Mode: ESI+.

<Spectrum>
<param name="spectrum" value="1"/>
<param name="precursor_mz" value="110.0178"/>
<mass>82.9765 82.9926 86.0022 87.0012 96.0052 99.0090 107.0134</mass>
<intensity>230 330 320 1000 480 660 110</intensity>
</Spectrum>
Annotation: Reads as magnesium adduct ion (MgC2H7O2Na+). Eluted at 412 s.

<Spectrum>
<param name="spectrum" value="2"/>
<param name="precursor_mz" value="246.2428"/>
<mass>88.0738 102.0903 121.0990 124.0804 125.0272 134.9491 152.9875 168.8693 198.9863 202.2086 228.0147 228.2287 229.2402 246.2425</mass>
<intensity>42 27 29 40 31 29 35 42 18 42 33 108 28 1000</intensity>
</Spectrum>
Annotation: Tentative composition C14H32NO2+. This scan alone may not settle the call. Eluted at 282 s.

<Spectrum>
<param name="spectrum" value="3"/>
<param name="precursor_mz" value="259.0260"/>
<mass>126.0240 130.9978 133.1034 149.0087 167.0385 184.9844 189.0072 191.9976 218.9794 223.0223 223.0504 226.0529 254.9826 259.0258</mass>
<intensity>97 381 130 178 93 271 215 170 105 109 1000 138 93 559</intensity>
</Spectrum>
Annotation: Neutral losses: HCl to 223.0504. Tentative composition C8H9Cl2N6+. Eluted at 304 s.

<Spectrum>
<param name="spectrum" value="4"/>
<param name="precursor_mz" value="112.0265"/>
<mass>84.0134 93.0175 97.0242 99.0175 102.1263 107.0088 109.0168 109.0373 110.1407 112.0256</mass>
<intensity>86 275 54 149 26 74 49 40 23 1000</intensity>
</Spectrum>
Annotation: No confident formula. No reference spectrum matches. Eluted at 328 s.

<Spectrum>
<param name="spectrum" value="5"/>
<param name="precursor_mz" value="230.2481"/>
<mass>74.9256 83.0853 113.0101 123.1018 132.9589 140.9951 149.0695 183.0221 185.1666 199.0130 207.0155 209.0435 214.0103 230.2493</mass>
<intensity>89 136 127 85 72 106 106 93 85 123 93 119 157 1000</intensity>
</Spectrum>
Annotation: Tentative composition C14H32NO+. Eluted at 344 s.

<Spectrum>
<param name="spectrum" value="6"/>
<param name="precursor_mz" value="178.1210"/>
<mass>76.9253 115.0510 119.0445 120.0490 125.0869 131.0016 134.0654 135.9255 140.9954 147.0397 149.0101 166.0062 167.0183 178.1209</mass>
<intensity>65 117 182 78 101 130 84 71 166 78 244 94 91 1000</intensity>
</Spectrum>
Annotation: Tentative composition C11H16NO+. This scan alone may not settle the call. Eluted at 302 s.

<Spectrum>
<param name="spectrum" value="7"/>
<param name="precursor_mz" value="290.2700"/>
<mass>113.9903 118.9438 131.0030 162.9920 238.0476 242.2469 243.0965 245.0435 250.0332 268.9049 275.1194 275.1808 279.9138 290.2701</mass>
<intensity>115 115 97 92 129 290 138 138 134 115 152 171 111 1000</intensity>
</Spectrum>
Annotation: Tentative composition C16H36NO3+. This scan alone may not settle the call. Some main peaks are unassigned, so the spectrum may be mixed. Eluted at 347 s.

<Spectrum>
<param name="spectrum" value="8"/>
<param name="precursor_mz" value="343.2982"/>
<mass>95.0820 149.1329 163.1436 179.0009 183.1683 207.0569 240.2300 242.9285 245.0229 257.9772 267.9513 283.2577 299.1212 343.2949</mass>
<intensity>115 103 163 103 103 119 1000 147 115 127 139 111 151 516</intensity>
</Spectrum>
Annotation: Tentative composition C19H39N2O3+. Eluted at 338 s.

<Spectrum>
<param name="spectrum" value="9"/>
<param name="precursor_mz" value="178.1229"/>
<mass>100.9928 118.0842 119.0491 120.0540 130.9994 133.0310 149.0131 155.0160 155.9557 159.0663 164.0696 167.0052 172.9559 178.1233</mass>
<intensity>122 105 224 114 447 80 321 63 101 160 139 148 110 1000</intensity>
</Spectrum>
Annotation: Neutral losses: C3H9N to 119.0491. Tentative composition C11H16NO+. This scan alone may not settle the call. Some main peaks are unassigned, so the spectrum may be mixed. Eluted at 307 s.

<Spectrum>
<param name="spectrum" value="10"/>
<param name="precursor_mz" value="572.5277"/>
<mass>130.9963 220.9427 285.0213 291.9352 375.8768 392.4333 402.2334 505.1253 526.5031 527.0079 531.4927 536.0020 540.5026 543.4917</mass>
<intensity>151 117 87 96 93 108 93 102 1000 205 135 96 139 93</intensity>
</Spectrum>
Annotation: Neutral losses: CH4O to 540.5026. No confident formula. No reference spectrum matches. Eluted at 419 s.

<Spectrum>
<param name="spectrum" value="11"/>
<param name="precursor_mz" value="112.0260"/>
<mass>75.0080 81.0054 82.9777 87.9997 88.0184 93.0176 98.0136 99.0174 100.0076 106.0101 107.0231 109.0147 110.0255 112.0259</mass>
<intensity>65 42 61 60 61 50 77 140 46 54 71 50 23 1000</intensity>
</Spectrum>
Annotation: No confident formula. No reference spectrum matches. Eluted at 424 s.

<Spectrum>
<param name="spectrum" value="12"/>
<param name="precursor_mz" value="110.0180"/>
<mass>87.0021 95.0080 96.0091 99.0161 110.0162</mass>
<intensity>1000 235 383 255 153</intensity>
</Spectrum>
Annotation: Reads as magnesium adduct ion (MgC2H7O2Na+). Eluted at 358 s.

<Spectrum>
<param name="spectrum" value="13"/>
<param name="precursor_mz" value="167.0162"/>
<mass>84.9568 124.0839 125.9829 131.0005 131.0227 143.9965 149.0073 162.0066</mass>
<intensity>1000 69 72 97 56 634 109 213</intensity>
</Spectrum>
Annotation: Reads as manganese adduct ion (MnC6H10NO+). Eluted at 322 s.

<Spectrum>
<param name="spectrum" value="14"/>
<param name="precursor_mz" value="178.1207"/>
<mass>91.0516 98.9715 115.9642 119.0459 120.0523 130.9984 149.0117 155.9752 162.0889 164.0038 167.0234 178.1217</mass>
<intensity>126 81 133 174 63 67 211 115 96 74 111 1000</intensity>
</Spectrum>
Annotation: Neutral losses: C3H9N to 119.0459. Tentative composition C11H16NO+. This scan alone may not settle the call. Eluted at 368 s.

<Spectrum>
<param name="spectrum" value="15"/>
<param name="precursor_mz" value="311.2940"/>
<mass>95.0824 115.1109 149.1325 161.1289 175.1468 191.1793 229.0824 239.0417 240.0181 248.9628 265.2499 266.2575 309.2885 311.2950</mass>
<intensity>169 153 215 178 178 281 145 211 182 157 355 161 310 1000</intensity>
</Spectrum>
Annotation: Neutral losses: C2H6O to 265.2499. Tentative composition C20H39O2+. Some main peaks are unassigned, so the spectrum may be mixed. Eluted at 297 s.

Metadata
Acquired on: maXis
Sample: method: reverse phase C18, ESI positive, maXis Impact HD; run type: blank
Study: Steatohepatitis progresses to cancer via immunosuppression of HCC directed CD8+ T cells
